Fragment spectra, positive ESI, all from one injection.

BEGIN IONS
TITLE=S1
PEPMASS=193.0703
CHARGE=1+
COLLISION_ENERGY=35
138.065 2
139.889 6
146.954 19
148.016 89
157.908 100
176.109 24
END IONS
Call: Tentative composition C7H13O6+. A better scan would help confirm this. Much of the strong signal is not assigned to this ion. RT 13.6 min.

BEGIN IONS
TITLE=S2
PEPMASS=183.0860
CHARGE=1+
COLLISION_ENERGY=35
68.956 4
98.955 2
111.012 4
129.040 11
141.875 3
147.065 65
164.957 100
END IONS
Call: Tentative composition C6H15O6+. Much of the strong signal is not assigned to this ion. RT 14.7 min.

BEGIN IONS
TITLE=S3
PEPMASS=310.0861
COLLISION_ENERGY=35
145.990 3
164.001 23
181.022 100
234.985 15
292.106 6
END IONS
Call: Tentative composition C13H16N3O4S+. Much of the strong signal is not assigned to this ion. RT 14.9 min.

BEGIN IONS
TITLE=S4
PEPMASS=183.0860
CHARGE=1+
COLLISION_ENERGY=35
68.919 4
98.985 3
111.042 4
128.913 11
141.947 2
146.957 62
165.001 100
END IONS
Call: Tentative composition C6H15O6+. Much of the strong signal is not assigned to this ion. The spectrum may be mixed. RT 14.3 min.

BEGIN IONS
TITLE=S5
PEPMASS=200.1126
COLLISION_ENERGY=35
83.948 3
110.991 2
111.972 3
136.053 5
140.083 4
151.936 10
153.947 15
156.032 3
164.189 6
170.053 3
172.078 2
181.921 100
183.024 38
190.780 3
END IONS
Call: Tentative composition C6H18NO6+. Another ion of the same compound would help confirm this. Much of the strong signal is not assigned to this ion. RT 15.0 min.

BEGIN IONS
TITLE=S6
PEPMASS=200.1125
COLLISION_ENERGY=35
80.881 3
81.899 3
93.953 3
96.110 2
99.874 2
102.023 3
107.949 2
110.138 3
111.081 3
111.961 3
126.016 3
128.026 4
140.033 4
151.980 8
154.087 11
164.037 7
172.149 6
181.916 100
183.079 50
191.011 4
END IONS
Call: Tentative composition C6H18NO6+. Another ion of the same compound would help confirm this. Much of the strong signal is not assigned to this ion. RT 15.1 min.

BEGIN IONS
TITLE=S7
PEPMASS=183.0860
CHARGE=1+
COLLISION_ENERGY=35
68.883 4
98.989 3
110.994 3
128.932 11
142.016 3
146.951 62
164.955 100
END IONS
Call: Tentative composition C6H15O6+. A better scan would help confirm this. Much of the strong signal is not assigned to this ion. RT 15.1 min.

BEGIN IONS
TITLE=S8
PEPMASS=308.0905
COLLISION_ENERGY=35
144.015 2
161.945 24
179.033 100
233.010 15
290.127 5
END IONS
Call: No confident formula. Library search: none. RT 14.0 min.

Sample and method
Listed for the study as a whole: Petroselinum crispum, blank sample
Mass spectrometer: LTQ-FT (Thermo Fisher Scientific)
Sample metadata: treatment: greenhouse grown, 34S labeled; organism: Petroselinum crispum; cultivar: Paramount; tissue: shoot
Project: LC-MS analysis of parsley
Accession: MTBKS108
